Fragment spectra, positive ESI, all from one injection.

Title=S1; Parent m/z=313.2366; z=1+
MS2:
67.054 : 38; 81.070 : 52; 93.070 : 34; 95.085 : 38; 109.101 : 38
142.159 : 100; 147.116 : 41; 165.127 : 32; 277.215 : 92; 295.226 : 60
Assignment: C18H33O4+; most likely C18H32O4 as [M+H]+. No structure assigned. It comes off at 277 s.
Assigned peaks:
  m/z 67.054 C5H7+
  m/z 81.070 C6H9+
  m/z 93.070 C7H9+
  m/z 95.085 C7H11+
  m/z 109.101 C8H13+
  m/z 147.116 C11H15+
  m/z 165.127 C11H17O+
  m/z 277.215 C18H29O2+
  m/z 295.226 C18H31O3+

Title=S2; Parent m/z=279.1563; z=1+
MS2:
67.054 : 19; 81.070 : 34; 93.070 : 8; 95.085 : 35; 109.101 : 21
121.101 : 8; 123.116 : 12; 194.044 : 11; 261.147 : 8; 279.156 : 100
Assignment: C14H24NaO4+; most likely C14H24O4 as [M+Na]+. No structure assigned. This ion alone may not settle the call. It comes off at 265 s.
Assigned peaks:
  m/z 67.054 C5H7+
  m/z 81.070 C6H9+
  m/z 93.070 C7H9+
  m/z 95.085 C7H11+
  m/z 109.101 C8H13+
  m/z 123.116 C9H15+
  m/z 279.156 C14H24NaO4+ (precursor)

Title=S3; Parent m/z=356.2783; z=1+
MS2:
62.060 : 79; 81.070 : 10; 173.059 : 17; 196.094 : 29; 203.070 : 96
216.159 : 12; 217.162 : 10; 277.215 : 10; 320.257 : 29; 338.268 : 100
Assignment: A weak lead: NAE 18:2;O2, C20H37NO4, [M+H]+. It comes off at 268 s.
Assigned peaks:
  m/z 62.060 C2H8NO+
  m/z 81.070 C6H9+
  m/z 216.159 C11H22NO3+
  m/z 277.215 C18H29O2+
  m/z 320.257 C20H34NO2+
  m/z 338.268 C20H36NO3+

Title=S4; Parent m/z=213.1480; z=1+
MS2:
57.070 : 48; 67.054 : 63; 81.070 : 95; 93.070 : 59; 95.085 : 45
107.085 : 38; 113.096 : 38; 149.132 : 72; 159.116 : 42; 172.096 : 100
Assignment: Ion formula C12H21O3+; adduct and structure open. It comes off at 266 s.
Assigned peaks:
  m/z 57.070 C4H9+
  m/z 67.054 C5H7+
  m/z 81.070 C6H9+
  m/z 93.070 C7H9+
  m/z 95.085 C7H11+
  m/z 107.085 C8H11+
  m/z 113.096 C7H13O+
  m/z 149.132 C11H17+
  m/z 159.116 C12H15+

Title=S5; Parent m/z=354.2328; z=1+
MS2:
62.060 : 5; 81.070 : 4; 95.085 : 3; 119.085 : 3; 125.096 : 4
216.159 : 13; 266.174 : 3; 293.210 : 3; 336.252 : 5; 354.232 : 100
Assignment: Fragments with one fitting formula: 125.096 C8H13O+, 119.085 C9H11+, 95.085 C7H11+, 81.070 C6H9+, 62.060 C2H8NO+. No confident formula. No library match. It comes off at 270 s.

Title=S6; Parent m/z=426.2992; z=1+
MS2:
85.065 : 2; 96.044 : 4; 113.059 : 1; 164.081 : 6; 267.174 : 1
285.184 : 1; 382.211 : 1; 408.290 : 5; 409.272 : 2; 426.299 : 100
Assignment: Best ion formula, uncertain: C27H40NO3+. It comes off at 268 s.
Assigned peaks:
  m/z 85.065 C5H9O+
  m/z 96.044 C5H6NO+
  m/z 113.059 C6H9O2+
  m/z 267.174 C19H23O+
  m/z 285.184 C19H25O2+
  m/z 409.272 C27H37O3+
  m/z 426.299 C27H40NO3+ (precursor)

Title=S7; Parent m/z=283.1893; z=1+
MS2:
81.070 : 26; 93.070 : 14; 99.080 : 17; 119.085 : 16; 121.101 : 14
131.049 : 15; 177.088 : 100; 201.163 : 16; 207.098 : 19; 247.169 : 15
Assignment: C16H27O4+; most likely C16H26O4 as [M+H]+. No structure assigned. It comes off at 276 s.
Assigned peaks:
  m/z 81.070 C6H9+
  m/z 93.070 C7H9+
  m/z 99.080 C6H11O+
  m/z 119.085 C9H11+
  m/z 131.049 C9H7O+
  m/z 201.163 C15H21+
  m/z 247.169 C16H23O2+

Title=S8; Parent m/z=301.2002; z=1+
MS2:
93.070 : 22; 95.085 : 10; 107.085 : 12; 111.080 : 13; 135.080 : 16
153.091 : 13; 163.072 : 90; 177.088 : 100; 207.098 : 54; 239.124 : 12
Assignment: Best ion formula, uncertain: C16H29O5+. This scan alone may not settle the call. Much of the strong signal is not assigned to this ion. It comes off at 263 s.

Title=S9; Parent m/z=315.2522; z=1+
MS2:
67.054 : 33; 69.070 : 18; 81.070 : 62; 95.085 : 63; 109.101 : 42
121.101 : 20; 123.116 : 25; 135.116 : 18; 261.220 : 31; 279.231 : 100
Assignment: A weak lead: FA 18:1;O2, C18H34O4, [M+H]+. It comes off at 274 s.
Assigned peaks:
  m/z 67.054 C5H7+
  m/z 69.070 C5H9+
  m/z 81.070 C6H9+
  m/z 95.085 C7H11+
  m/z 109.101 C8H13+
  m/z 123.116 C9H15+
  m/z 135.116 C10H15+
  m/z 261.220 C18H29O+
  m/z 279.231 C18H31O2+

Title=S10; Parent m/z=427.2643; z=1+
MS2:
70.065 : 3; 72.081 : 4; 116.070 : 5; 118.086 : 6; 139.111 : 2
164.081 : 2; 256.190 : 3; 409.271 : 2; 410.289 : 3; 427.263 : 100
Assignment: Fragments with one fitting formula: 139.111 C9H15O+, 118.086 C5H12NO2+, 116.070 C5H10NO2+, 72.081 C4H10N+, 70.065 C4H8N+. Commonly read as 70.065 (proline immonium), though other structures fit. No confident formula. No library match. It comes off at 266 s.

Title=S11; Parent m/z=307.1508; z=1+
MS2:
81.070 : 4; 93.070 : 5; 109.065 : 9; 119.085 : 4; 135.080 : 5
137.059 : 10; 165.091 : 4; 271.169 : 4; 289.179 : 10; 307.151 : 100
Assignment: Best ion formula, uncertain: C15H24NaO5+. This scan alone may not settle the call. It comes off at 272 s.
Assigned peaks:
  m/z 81.070 C6H9+
  m/z 93.070 C7H9+
  m/z 109.065 C7H9O+
  m/z 119.085 C9H11+
  m/z 135.080 C9H11O+
  m/z 137.059 C8H9O2+
  m/z 165.091 C10H13O2+
  m/z 307.151 C15H24NaO5+ (precursor)

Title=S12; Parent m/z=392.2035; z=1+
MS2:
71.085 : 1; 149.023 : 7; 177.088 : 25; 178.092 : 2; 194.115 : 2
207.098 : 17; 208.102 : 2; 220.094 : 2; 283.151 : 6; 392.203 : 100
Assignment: Best ion formula, uncertain: C19H31NNaO6+. This ion alone may not settle the call. It comes off at 267 s.
Assigned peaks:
  m/z 71.085 C5H11+
  m/z 149.023 C8H5O3+
  m/z 177.088 C9H14NaO2+
  m/z 194.115 C9H17NNaO2+
  m/z 207.098 C10H16NaO3+
  m/z 220.094 C10H15NNaO3+
  m/z 283.151 C13H24NaO5+
  m/z 392.203 C19H31NNaO6+ (precursor)

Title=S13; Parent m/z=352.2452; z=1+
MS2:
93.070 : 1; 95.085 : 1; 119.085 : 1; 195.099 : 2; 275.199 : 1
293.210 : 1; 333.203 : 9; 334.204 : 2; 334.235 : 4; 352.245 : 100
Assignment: Best ion formula, uncertain: C18H35NNaO4+. This ion alone may not settle the call. It comes off at 272 s.
Assigned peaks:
  m/z 93.070 C7H9+
  m/z 95.085 C7H11+
  m/z 119.085 C9H11+
  m/z 195.099 C9H16NaO3+
  m/z 293.210 C18H29O3+
  m/z 334.235 C18H33NNaO3+
  m/z 352.245 C18H35NNaO4+ (precursor)

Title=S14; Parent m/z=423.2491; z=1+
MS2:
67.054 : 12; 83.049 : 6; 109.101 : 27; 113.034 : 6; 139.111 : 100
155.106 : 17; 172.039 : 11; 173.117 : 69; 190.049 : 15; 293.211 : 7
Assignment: Fragments with one fitting formula: 173.117 C9H17O3+, 155.106 C9H15O2+, 139.111 C9H15O+, 113.034 C4H5N2O2+, 109.101 C8H13+, 83.049 C5H7O+, 67.054 C5H7+. No confident formula. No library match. It comes off at 282 s.

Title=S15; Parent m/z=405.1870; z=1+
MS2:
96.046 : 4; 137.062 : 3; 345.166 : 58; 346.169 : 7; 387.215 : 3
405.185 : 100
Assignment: C20H30NaO7+; most likely C20H30O7 as [M+Na]+. No structure assigned. This scan alone may not settle the call. It comes off at 269 s.
Assigned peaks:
  m/z 345.166 C18H26NaO5+
  m/z 405.185 C20H30NaO7+ (precursor)

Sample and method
Organism or sample type: Alternaria
Mass spectrometer: Q Exactive
Study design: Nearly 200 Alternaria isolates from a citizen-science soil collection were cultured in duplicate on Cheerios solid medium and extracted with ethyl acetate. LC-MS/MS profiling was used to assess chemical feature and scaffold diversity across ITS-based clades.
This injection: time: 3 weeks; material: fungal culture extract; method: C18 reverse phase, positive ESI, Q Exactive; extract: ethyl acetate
Title: Chemical and Genetic Fungal Diversity
Tags: LCMS, ALTERNARIA
Accession: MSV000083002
